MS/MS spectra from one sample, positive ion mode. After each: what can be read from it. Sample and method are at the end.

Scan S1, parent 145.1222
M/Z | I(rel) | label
57.069 | 14 | C4H9+ (C4H8O2 lost)
67.054 | 48 | C5H7+ (C3H10O2 lost)
69.069 | 25 | C5H9+ (C3H8O2 lost)
71.047 | 7 | 
81.068 | 13 | 
81.079 | 13 | 
83.017 | 8 | 
84.960 | 100 | 
88.954 | 6 | 
98.985 | 3 | 
101.020 | 5 | 
108.944 | 6 | 
109.100 | 58 | C8H13+ (2 H2O lost)
126.984 | 4 | 
Interpretation: Best ion formula, uncertain: C8H17O2+. This ion alone may not settle the call. Estimated probability 0.85. Elutes at 9.5 min.

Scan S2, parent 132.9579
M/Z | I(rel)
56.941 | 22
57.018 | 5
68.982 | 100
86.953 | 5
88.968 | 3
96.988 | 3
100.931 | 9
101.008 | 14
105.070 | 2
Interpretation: Reads as inorganic or metal-containing ion. Estimated probability 0.80. Elutes at 9.6 min.

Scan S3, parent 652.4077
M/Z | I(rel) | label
81.031 | 4 | 
83.046 | 4 | 
87.044 | 5 | C4H7O2+
89.059 | 100 | C4H9O2+ (piece *CCOCCO)
117.091 | 4 | C6H13O2+
133.085 | 82 | C6H13O3+ (piece *CCOCCOCCO)
175.096 | 5 | C8H15O4+
177.111 | 24 | C8H17O4+ (piece *CCOCCOCCOCCO)
221.135 | 4 | 
265.163 | 9 | C12H25O6+ (piece *CCOCCOCCOCCOCCOCCO)
353.214 | 3 | 
560.264 | 4 | 
635.384 | 12 | C28H59O15+ (NH3 lost)
652.407 | 6 | precursor
Interpretation: [M+NH4]+ of C28H58O15, probably HO-PEG14-OH, OCCOCCOCCOCCOCCOCCOCCOCCOCCOCCOCCOCCOCCOCCO. Estimated probability 0.82. Elutes at 9.6 min.
Possible structures for C28H58O15 [M+NH4]+ (probability): HO-PEG14-OH, OCCOCCOCCOCCOCCOCCOCCOCCOCCOCCOCCOCCOCCOCCO: 82%; something else: 18%

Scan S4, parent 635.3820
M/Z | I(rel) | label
83.049 | 6 | C5H7O+
87.043 | 6 | C4H7O2+
89.059 | 100 | C4H9O2+ (piece *CCOCCO)
91.054 | 3 | 
131.082 | 4 | 
133.085 | 41 | C6H13O3+ (piece *CCOCCOCCO)
167.105 | 3 | 
169.082 | 3 | 
175.094 | 4 | 
177.110 | 17 | C8H17O4+ (piece *CCOCCOCCOCCO)
266.153 | 5 | 
291.166 | 5 | 
371.220 | 3 | 
587.609 | 3 | 
Interpretation: [M+H]+ of C28H58O15, probably HO-PEG14-OH, OCCOCCOCCOCCOCCOCCOCCOCCOCCOCCOCCOCCOCCOCCO. Estimated probability 0.79. Elutes at 9.6 min.
Possible structures for C28H58O15 [M+H]+ (probability): HO-PEG14-OH, OCCOCCOCCOCCOCCOCCOCCOCCOCCOCCOCCOCCOCCOCCO: 79%; something else: 21%

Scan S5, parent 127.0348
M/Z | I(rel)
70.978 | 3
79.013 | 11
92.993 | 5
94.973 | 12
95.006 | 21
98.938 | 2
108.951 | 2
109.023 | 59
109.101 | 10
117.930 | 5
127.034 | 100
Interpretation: Losses from the precursor: H2O to 109.023. Elutes at 9.7 min.

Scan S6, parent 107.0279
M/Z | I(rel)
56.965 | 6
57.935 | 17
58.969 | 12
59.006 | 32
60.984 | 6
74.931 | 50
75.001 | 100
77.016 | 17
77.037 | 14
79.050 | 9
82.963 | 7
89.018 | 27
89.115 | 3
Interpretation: Losses from the precursor: H2O to 89.018, CH4O to 75.001. Elutes at 9.7 min.

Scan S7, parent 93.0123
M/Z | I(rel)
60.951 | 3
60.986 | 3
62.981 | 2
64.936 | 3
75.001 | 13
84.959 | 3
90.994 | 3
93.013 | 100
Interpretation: Losses from the precursor: H2O to 75.001, CH4O to 60.986. Elutes at 9.8 min.

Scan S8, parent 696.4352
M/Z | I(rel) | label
87.043 | 14 | C4H7O2+
89.059 | 100 | C4H9O2+ (piece *CCOCCO)
93.068 | 5 | 
95.048 | 7 | C6H7O+
109.061 | 5 | 
131.070 | 6 | C6H11O3+
133.086 | 89 | C6H13O3+ (piece *CCOCCOCCO)
177.113 | 25 | C8H17O4+ (piece *CCOCCOCCOCCO)
221.138 | 14 | C10H21O5+ (piece *CCOCCOCCOCCOCCO)
227.146 | 5 | 
263.158 | 4 | 
385.232 | 4 | 
679.410 | 10 | C30H63O16+ (NH3 lost)
696.432 | 4 | precursor
Interpretation: [M+NH4]+ of C30H62O16, probably HO-PEG15-OH, OCCOCCOCCOCCOCCOCCOCCOCCOCCOCCOCCOCCOCCOCCOCCO. Estimated probability 0.85. Elutes at 9.8 min.
Possible structures for C30H62O16 [M+NH4]+ (probability): HO-PEG15-OH, OCCOCCOCCOCCOCCOCCOCCOCCOCCOCCOCCOCCOCCOCCOCCO: 85%; something else: 15%

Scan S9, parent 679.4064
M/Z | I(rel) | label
69.031 | 4 | 
73.063 | 11 | 
83.049 | 7 | C5H7O+
87.042 | 26 | 
89.059 | 100 | C4H9O2+ (piece *CCOCCO)
97.064 | 5 | C6H9O+
113.056 | 7 | 
117.088 | 7 | 
133.086 | 60 | C6H13O3+ (piece *CCOCCOCCO)
137.093 | 6 | 
177.111 | 21 | C8H17O4+ (piece *CCOCCOCCOCCO)
227.096 | 6 | 
257.145 | 5 | 
607.265 | 5 | 
Interpretation: [M+H]+ of C30H62O16, probably HO-PEG15-OH, OCCOCCOCCOCCOCCOCCOCCOCCOCCOCCOCCOCCOCCOCCOCCO. Estimated probability 0.81. Elutes at 9.8 min.
Possible structures for C30H62O16 [M+H]+ (probability): HO-PEG15-OH, OCCOCCOCCOCCOCCOCCOCCOCCOCCOCCOCCOCCOCCOCCOCCO: 81%; something else: 19%

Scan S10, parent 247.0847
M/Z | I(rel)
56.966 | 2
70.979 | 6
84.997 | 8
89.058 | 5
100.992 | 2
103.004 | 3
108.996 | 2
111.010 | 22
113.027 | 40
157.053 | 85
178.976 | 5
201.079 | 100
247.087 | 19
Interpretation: Reads as calcium adduct ion (CaC9H19O5+). Estimated probability 0.79. Elutes at 9.9 min.

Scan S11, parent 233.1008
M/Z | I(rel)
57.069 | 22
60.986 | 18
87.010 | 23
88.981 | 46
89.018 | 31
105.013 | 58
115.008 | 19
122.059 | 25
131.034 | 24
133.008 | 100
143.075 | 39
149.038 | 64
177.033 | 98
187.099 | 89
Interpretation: Losses from the precursor: C6H8O6 to 57.069. Elutes at 9.9 min.

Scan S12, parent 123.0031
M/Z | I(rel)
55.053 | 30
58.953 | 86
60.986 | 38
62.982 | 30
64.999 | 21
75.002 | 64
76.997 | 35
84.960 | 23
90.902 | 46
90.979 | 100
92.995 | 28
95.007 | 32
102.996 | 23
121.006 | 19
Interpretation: Reads as inorganic or metal-containing ion. A better scan would help confirm this. Estimated probability 0.69. Elutes at 10.0 min.

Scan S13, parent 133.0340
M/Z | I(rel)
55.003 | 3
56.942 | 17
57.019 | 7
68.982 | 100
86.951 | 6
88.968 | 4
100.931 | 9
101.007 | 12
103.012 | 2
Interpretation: Reads as magnesium adduct ion (MgC3H9O4+). Estimated probability 0.74. Elutes at 10.0 min.

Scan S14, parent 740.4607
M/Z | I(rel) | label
81.032 | 8 | 
87.044 | 24 | C4H7O2+
89.060 | 100 | C4H9O2+
133.086 | 86 | C6H13O3+
151.076 | 9 | C9H11O2+
157.100 | 8 | C12H13+
167.107 | 8 | C10H15O2+
177.112 | 55 | C8H17O4+
179.132 | 5 | 
221.138 | 13 | C10H21O5+
327.947 | 7 | 
353.214 | 7 | C16H33O8+
693.624 | 6 | 
723.432 | 10 | C32H67O17+ (NH3 lost)
Interpretation: Tentatively HO-PEG16-OH, OCCOCCOCCOCCOCCOCCOCCOCCOCCOCCOCCOCCOCCOCCOCCOCCO (C32H66O17, [M+NH4]+). Estimated probability 0.65. Elutes at 10.1 min.
Possible structures for C32H66O17 [M+NH4]+ (probability): HO-PEG16-OH, OCCOCCOCCOCCOCCOCCOCCOCCOCCOCCOCCOCCOCCOCCOCCOCCO: 65%; something else: 35%

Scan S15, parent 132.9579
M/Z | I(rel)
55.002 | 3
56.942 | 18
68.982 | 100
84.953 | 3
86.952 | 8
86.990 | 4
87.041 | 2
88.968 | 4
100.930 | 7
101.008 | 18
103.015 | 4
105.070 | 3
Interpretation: Reads as inorganic or metal-containing ion. Estimated probability 0.80. Elutes at 10.1 min.

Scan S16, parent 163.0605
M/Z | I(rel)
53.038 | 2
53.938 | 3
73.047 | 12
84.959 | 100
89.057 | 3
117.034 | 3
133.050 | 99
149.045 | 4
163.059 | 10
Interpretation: Best ion formula, uncertain: C6H11O5+. Much of the strong signal is not assigned to this ion. Elutes at 10.1 min.

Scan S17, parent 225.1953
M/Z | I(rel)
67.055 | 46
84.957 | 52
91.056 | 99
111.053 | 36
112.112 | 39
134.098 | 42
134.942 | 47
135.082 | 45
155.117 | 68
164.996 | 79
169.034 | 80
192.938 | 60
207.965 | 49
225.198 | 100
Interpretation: Best ion formula, uncertain: C13H25N2O+. Much of the strong signal is not assigned to this ion. Elutes at 10.2 min.

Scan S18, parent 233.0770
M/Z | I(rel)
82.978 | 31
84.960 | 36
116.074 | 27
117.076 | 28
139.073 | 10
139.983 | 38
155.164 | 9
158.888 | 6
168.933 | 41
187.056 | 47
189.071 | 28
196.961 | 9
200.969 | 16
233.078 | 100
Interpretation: The ion is C11H14NaO4+. This ion alone may not settle the call. Much of the strong signal is not assigned to this ion. Elutes at 10.3 min.

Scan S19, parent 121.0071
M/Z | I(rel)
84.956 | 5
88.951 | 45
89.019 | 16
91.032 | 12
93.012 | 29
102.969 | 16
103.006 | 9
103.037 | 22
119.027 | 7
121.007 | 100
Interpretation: Reads as inorganic or metal-containing ion. Estimated probability 0.80. Elutes at 10.4 min.

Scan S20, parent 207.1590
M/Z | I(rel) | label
55.055 | 14 | C4H7+
57.069 | 32 | C4H9+
63.042 | 8 | 
83.082 | 4 | 
89.059 | 100 | C4H9O2+
100.924 | 3 | 
101.093 | 9 | 
103.005 | 6 | 
133.082 | 10 | 
156.980 | 3 | 
Interpretation: C10H23O4+; most likely C10H22O4 as [M+H]+. No structure assigned. A better scan would help confirm this. Estimated probability 0.87. Elutes at 10.5 min.
Possible structures for C10H22O4 [M+H]+ (probability): Triethylene glycol monobutyl ether, CCCCOCCOCCOCCO: 26%; something else: 74%

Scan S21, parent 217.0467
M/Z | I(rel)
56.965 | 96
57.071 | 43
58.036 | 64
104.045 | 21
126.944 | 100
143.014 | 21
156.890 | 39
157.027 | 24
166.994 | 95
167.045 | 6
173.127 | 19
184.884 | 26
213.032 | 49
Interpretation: Losses from the precursor: C2H4O2 to 157.027. Elutes at 10.5 min.

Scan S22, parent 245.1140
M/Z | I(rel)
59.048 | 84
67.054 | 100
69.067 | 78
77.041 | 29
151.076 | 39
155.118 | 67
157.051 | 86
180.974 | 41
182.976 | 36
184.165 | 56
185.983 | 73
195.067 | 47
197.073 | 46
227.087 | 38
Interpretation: Unassigned. Elutes at 10.5 min.

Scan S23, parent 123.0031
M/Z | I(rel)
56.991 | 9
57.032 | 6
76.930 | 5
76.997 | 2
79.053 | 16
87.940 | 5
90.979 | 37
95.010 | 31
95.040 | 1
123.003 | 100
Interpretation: Reads as inorganic or metal-containing ion. A better scan would help confirm this. Estimated probability 0.61. Elutes at 10.5 min.

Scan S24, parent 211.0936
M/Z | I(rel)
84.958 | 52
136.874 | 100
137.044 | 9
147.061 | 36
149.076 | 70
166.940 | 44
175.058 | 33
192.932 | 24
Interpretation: Best ion formula, uncertain: C9H16NaO4+. This ion alone may not settle the call. Much of the strong signal is not assigned to this ion. Elutes at 10.5 min.

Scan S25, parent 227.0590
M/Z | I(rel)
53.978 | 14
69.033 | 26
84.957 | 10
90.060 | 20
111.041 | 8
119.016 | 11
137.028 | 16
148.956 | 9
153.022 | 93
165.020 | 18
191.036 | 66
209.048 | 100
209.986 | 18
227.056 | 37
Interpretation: Reads as calcium adduct ion (CaC9H15O4+). Estimated probability 0.86. Elutes at 10.6 min.

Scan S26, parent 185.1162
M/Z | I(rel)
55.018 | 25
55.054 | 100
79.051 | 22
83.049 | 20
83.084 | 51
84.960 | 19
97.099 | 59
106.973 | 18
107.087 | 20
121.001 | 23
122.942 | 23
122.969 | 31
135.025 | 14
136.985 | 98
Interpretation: Best ion formula, uncertain: C10H17O3+. The call may need more than this one scan. Much of the strong signal is not assigned to this ion. Elutes at 10.6 min.

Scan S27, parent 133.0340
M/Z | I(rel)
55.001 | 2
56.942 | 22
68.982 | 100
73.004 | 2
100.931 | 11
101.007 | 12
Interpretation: Reads as magnesium adduct ion (MgC3H9O4+). Estimated probability 0.74. Elutes at 10.6 min.

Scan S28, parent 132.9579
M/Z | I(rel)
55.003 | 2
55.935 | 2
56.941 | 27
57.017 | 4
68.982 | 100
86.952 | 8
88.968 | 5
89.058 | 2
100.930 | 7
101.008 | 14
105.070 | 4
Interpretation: Reads as inorganic or metal-containing ion. Estimated probability 0.80. Elutes at 10.7 min.

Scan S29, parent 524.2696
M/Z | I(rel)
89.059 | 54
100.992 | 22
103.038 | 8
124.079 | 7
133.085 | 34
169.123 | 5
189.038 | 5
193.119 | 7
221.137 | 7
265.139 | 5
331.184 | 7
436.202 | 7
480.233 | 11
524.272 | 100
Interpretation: No annotation. Elutes at 11.1 min.

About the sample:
Organism: Mus musculus
Instrument: 6545 Q-TOF LC/MS
Preparation in this study: BALF extracted with chloroform-methanol-water (1:3:1); Agilent 6545 Q-TOF, Poroshell 120 SB-C18 reversed-phase column, positive ESI mode, MS1 threshold 1E4, MS2 1E3.
Sample metadata: extract: chloroform-methanol-water (1:3:1); latitude and longitude as deposited: 40.00 N, 83.02 W; treatment: ARDS, engineered EVs (IL10); health: ARDS; material: bronchoalveolar lavage fluid
Study: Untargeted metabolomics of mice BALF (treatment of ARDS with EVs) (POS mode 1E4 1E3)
